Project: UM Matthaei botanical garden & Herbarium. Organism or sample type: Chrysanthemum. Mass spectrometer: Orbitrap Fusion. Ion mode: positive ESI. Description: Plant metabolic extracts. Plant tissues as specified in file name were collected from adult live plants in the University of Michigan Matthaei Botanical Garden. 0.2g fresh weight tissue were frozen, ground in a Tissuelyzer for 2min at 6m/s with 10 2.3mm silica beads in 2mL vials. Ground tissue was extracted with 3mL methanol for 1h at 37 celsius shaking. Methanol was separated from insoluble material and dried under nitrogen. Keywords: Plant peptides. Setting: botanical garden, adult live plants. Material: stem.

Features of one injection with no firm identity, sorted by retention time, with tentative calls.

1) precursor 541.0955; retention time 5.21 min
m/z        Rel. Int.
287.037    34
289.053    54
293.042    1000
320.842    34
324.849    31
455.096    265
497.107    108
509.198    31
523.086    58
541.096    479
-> [M+Na]+ of C24H22O13; probably O=C(O)CC(=O)OCC1OC(Oc2cc(O)c3c(=O)cc(-c4ccc(O)cc4)oc3c2)C(O)C(O)C1O or a near isomer.
Candidates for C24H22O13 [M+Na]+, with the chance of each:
O=C(O)CC(=O)OCC1OC(Oc2cc(O)c3c(=O)cc(-c4ccc(O)cc4)oc3c2)C(O)C(O)C1O: 0.16
Malonylgenistin, O=C(O)CC(=O)OCC1OC(Oc2cc(O)c3c(=O)c(-c4ccc(O)cc4)coc3c2)C(O)C(O)C1O: 0.06
something else: 0.78
Assigned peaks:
289.053: C9H14NaO9+
293.042: C15H10NaO5+
455.096: C21H20NaO10+ loss of C3H2O3
497.107: C23H22NaO11+ loss of CO2
523.086: C24H20NaO12+ loss of H2O
541.096: C24H22NaO13+ (precursor)

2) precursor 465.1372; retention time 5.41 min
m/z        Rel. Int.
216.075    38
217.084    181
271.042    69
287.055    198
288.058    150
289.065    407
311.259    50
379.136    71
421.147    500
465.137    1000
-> Ion C20H26NaO11+, likely [M+Na]+ of C20H26O11; structure open. A better scan would help confirm this.
Candidates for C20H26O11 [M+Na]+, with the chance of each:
CC=Cc1cc(OC)c(OC2OC(COC(=O)CC(=O)O)C(O)C(O)C2O)c(OC)c1 (in silico): 0.16
something else: 0.84
Assigned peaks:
217.084: C11H14NaO3+
271.042: C9H12NaO8+ loss of C11H14O3
379.136: C17H24NaO8+ loss of C3H2O3
421.147: C19H26NaO9+ loss of CO2
465.137: C20H26NaO11+ (precursor)

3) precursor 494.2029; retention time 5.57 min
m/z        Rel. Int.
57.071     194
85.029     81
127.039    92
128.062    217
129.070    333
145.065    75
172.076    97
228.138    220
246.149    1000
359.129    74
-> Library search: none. Tentative formulas, best first: C24H32NO10+ (100% of fragment height). The first would be C24H28O10 as [M+NH4]+. Assuming C24H32NO10+: peaks explained: 359.129 C23H19O4+, 246.149 C15H20NO2+, 228.138 C15H18NO+, 172.076 C11H10NO+, 145.065 C10H9O+, 129.070 C10H9+, 127.039 C6H7O3+, 85.029 C4H5O2+, 57.071 C4H9+.

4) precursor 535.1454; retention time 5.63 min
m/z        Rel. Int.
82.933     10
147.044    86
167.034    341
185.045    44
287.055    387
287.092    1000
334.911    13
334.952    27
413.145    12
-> Tentative composition C25H27O13+. A better scan would help confirm this.
Assigned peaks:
147.044: C9H7O2+
167.034: C8H7O4+
185.045: C8H9O5+
287.055: C15H11O6+
287.092: C16H15O5+

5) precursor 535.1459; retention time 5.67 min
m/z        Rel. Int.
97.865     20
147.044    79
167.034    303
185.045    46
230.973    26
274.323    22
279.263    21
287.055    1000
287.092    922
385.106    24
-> [M+H]+ of C25H26O13; a weak lead is Parthenosin, CCCCOC(=O)C1OC(Oc2c(-c3ccc(O)c(O)c3)oc3cc(O)cc(O)c3c2=O)C(O)C(O)C1O or something close to it. A better scan would help confirm this.
Candidates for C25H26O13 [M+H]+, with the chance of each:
Parthenosin, CCCCOC(=O)C1OC(Oc2c(-c3ccc(O)c(O)c3)oc3cc(O)cc(O)c3c2=O)C(O)C(O)C1O: 0.52
CCCCOC1OC(C(=O)Oc2c(-c3ccc(O)c(O)c3)oc3cc(O)cc(O)c3c2=O)C(O)C(O)C1O: 0.05
something else: 0.43
Assigned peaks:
147.044: C9H7O2+
167.034: C8H7O4+
185.045: C8H9O5+
287.055: C15H11O6+
287.092: C16H15O5+

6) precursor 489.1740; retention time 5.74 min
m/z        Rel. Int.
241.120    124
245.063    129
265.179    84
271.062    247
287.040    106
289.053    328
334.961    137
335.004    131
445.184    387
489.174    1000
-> Ion C23H30NaO10+, likely [M+Na]+ of C23H30O10; structure open. A better scan would help confirm this.
Assigned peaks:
241.120: C14H18NaO2+
245.063: C8H14NaO7+
271.062: C15H11O5+
287.040: C11H11O9+
289.053: C9H14NaO9+
445.184: C22H30NaO8+ loss of CO2
489.174: C23H30NaO10+ (precursor)

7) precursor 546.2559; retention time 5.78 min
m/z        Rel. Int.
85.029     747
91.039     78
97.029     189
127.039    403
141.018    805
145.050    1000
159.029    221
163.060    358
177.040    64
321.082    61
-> Tentative composition C25H40NO12+. Another ion of the same compound would help confirm this.
Assigned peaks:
85.029: C4H5O2+
91.039: C3H7O3+
97.029: C5H5O2+
127.039: C6H7O3+
141.018: C6H5O4+
145.050: C6H9O4+
159.029: C6H7O5+
163.060: C6H11O5+
177.040: C6H9O6+
321.082: C12H17O10+

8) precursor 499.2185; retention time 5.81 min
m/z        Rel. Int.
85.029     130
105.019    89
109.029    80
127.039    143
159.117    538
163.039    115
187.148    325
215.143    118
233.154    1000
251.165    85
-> Ion C24H35O11+, likely [M+H]+ of C24H34O11; structure open. Class: Prenol lipids.
Assigned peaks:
85.029: C4H5O2+
105.019: C3H5O4+
109.029: C6H5O2+
127.039: C6H7O3+
159.117: C12H15+
163.039: C9H7O3+
187.148: C14H19+
215.143: C15H19O+
233.154: C15H21O2+
251.165: C15H23O3+

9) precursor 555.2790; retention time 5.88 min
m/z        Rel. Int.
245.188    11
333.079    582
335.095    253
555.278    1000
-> Tentative composition C26H44NaO11+.
Assigned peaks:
333.079: C11H18NaO10+
335.095: C11H20NaO10+
555.278: C26H44NaO11+ (precursor)

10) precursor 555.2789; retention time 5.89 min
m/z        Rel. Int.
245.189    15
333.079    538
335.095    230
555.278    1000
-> Tentative composition C26H44NaO11+.
Assigned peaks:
333.079: C11H18NaO10+
335.095: C11H20NaO10+
555.278: C26H44NaO11+ (precursor)

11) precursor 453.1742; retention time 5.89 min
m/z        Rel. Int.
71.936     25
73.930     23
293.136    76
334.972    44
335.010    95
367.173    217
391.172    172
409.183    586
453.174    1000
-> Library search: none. Tentative formulas, best first: C20H30NaO10+ (70% of fragment height). Precursor loses CO2 to 409.183, C3H2O3 to 367.173.

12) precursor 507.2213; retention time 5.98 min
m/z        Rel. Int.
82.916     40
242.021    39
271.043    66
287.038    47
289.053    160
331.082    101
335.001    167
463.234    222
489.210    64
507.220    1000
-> Ion formula C24H36NaO10+; adduct and structure open. A better scan would help confirm this.

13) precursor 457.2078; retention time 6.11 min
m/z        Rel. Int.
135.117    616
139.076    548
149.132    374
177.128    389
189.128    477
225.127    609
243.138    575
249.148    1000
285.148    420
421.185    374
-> Tentative composition C22H33O10+.
Assigned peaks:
135.117: C10H15+
139.076: C8H11O2+
149.132: C11H17+
177.128: C12H17O+
189.128: C13H17O+
225.127: C16H17O+
243.138: C16H19O2+
249.148: C15H21O3+
421.185: C22H29O8+ loss of 2 H2O

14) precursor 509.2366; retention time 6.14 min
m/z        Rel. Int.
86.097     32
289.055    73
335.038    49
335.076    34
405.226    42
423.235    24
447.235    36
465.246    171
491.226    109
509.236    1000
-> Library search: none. Tentative formulas, best first: C25H34N4NaO6+ (69% of fragment height). Precursor loses H2O to 491.226, CO2 to 465.246. By mass alone: 86.097 C5H12N+. Possible markers: 86.097 (leucine or isoleucine immonium).

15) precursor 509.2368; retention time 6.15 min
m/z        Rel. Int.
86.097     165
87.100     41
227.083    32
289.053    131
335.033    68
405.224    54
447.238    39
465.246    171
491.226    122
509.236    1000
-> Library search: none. Formula: undetermined. Precursor loses H2O to 491.226, CO2 to 465.246. By mass alone: 86.097 C5H12N+. Possible markers: 86.097 (leucine or isoleucine immonium).

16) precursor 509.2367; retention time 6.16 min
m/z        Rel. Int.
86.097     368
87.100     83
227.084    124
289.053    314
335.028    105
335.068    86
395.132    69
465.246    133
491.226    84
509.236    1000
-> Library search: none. Formula: undetermined. Precursor loses H2O to 491.226, CO2 to 465.246. By mass alone: 86.097 C5H12N+. Possible markers: 86.097 (leucine or isoleucine immonium).

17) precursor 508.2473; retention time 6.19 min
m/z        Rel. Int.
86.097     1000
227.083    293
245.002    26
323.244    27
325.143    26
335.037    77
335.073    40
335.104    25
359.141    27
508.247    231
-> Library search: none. Formula: undetermined. By mass alone: 86.097 C5H12N+. Possible markers: 86.097 (leucine or isoleucine immonium).

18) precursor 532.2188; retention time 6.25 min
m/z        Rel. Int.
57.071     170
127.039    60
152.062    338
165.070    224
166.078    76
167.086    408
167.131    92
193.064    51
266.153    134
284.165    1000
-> Tentative composition C27H34NO10+.
Assigned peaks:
57.071: C4H9+
127.039: C6H7O3+
152.062: C12H8+•
165.070: C13H9+
167.086: C13H11+
193.064: C14H9O+
266.153: C18H20NO+
284.165: C18H22NO2+

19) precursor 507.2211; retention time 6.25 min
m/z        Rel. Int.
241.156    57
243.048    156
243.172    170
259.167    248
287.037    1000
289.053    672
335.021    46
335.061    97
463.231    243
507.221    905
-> Ion C24H36NaO10+, likely [M+Na]+ of C24H36O10; structure open.
Assigned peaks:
241.156: C15H22NaO+
243.048: C8H12NaO7+
243.172: C15H24NaO+
259.167: C15H24NaO2+
287.037: C9H12NaO9+
289.053: C9H14NaO9+
463.231: C23H36NaO8+ loss of CO2
507.221: C24H36NaO10+ (precursor)

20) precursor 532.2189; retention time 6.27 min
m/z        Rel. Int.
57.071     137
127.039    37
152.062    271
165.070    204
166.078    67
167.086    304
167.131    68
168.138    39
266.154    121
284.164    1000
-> Tentative composition C27H34NO10+.
Assigned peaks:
57.071: C4H9+
152.062: C12H8+•
165.070: C13H9+
167.086: C13H11+
266.154: C18H20NO+
284.164: C18H22NO2+

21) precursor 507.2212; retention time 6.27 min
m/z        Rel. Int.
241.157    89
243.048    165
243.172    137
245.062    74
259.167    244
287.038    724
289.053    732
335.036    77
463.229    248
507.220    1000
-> Ion C24H36NaO10+, likely [M+Na]+ of C24H36O10; structure open.
Assigned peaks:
241.157: C15H22NaO+
243.048: C8H12NaO7+
243.172: C15H24NaO+
245.062: C8H14NaO7+
259.167: C15H24NaO2+
287.038: C9H12NaO9+
289.053: C9H14NaO9+
463.229: C23H36NaO8+ loss of CO2
507.220: C24H36NaO10+ (precursor)

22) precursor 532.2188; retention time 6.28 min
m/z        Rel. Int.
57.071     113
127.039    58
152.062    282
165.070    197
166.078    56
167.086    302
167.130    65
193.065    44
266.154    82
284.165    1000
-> Tentative composition C27H34NO10+.
Assigned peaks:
57.071: C4H9+
127.039: C6H7O3+
152.062: C12H8+•
165.070: C13H9+
167.086: C13H11+
193.065: C14H9O+
266.154: C18H20NO+
284.165: C18H22NO2+

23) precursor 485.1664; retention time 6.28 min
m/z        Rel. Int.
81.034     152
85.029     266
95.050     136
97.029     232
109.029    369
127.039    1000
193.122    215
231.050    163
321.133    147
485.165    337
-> Ion C22H29O12+, likely [M+H]+ of C22H28O12; structure open.
Assigned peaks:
81.034: C5H5O+
85.029: C4H5O2+
95.050: C6H7O+
97.029: C5H5O2+
109.029: C6H5O2+
127.039: C6H7O3+
193.122: C12H17O2+
231.050: C9H11O7+
321.133: C17H21O6+ loss of C5H8O6
485.165: C22H29O12+ (precursor)

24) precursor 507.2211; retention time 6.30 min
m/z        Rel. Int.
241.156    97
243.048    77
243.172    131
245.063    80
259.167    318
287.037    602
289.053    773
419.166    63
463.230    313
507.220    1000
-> Ion C24H36NaO10+, likely [M+Na]+ of C24H36O10; structure open.
Assigned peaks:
241.156: C15H22NaO+
243.048: C8H12NaO7+
243.172: C15H24NaO+
245.063: C8H14NaO7+
259.167: C15H24NaO2+
287.037: C9H12NaO9+
289.053: C9H14NaO9+
463.230: C23H36NaO8+ loss of CO2
507.220: C24H36NaO10+ (precursor)

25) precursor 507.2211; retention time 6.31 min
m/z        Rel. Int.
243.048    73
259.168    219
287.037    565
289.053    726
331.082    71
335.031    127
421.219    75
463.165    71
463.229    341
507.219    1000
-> Ion C24H36NaO10+, likely [M+Na]+ of C24H36O10; structure open.
Assigned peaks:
243.048: C8H12NaO7+
259.168: C15H24NaO2+
287.037: C9H12NaO9+
289.053: C9H14NaO9+
421.219: C21H34NaO7+ loss of C3H2O3
463.229: C23H36NaO8+ loss of CO2
507.219: C24H36NaO10+ (precursor)

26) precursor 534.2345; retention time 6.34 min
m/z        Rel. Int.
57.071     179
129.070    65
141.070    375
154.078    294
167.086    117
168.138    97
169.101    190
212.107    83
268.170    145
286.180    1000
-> Tentative composition C27H36NO10+.
Assigned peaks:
57.071: C4H9+
129.070: C10H9+
141.070: C11H9+
154.078: C12H10+•
167.086: C13H11+
168.138: C10H18NO+
169.101: C13H13+
212.107: C14H14NO+
268.170: C18H22NO+
286.180: C18H24NO2+

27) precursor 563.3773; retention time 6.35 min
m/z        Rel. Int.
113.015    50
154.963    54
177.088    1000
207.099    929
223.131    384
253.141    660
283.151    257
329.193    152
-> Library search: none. Tentative formulas, best first: C27H56NaO10+ (90% of fragment height).

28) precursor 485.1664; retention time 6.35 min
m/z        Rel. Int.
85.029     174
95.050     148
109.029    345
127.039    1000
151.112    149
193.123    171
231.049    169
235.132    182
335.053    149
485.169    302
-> Ion C22H29O12+, likely [M+H]+ of C22H28O12; structure open.
Assigned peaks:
85.029: C4H5O2+
95.050: C6H7O+
109.029: C6H5O2+
127.039: C6H7O3+
151.112: C10H15O+
193.123: C12H17O2+
231.049: C9H11O7+
235.132: C14H19O3+
485.169: C22H29O12+ (precursor)

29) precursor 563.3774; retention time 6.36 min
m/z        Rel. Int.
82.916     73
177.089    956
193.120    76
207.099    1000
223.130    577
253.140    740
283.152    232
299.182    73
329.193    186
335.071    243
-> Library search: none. Tentative formulas, best first: C27H56NaO10+ (77% of fragment height).

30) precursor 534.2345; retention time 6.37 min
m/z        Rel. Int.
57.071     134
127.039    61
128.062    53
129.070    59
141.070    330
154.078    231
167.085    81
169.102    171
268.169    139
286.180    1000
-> Tentative composition C27H36NO10+.
Assigned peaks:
57.071: C4H9+
127.039: C6H7O3+
129.070: C10H9+
141.070: C11H9+
154.078: C12H10+•
167.085: C13H11+
169.102: C13H13+
268.169: C18H22NO+
286.180: C18H24NO2+

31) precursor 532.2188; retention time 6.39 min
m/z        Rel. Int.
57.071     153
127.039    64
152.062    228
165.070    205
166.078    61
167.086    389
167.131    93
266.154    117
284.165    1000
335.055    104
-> Tentative composition C27H34NO10+.
Assigned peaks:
57.071: C4H9+
127.039: C6H7O3+
152.062: C12H8+•
165.070: C13H9+
167.086: C13H11+
266.154: C18H20NO+
284.165: C18H22NO2+

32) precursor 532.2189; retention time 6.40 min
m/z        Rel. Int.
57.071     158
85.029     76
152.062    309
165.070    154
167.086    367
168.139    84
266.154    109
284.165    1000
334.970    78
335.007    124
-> Tentative composition C27H34NO10+.
Assigned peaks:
57.071: C4H9+
85.029: C4H5O2+
152.062: C12H8+•
165.070: C13H9+
167.086: C13H11+
168.139: C10H18NO+
266.154: C18H20NO+
284.165: C18H22NO2+

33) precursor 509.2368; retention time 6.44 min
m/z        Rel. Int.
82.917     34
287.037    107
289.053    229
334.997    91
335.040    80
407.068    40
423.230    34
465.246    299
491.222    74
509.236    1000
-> Ion C24H38NaO10+, likely [M+Na]+ of C24H38O10; structure open. A better scan would help confirm this.
Assigned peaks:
287.037: C9H12NaO9+
289.053: C9H14NaO9+
465.246: C23H38NaO8+ loss of CO2
509.236: C24H38NaO10+ (precursor)

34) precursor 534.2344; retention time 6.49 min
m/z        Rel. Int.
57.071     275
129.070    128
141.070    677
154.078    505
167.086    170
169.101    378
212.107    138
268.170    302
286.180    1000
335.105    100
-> Tentative composition C27H36NO10+.
Assigned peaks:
57.071: C4H9+
129.070: C10H9+
141.070: C11H9+
154.078: C12H10+•
167.086: C13H11+
169.101: C13H13+
212.107: C14H14NO+
268.170: C18H22NO+
286.180: C18H24NO2+
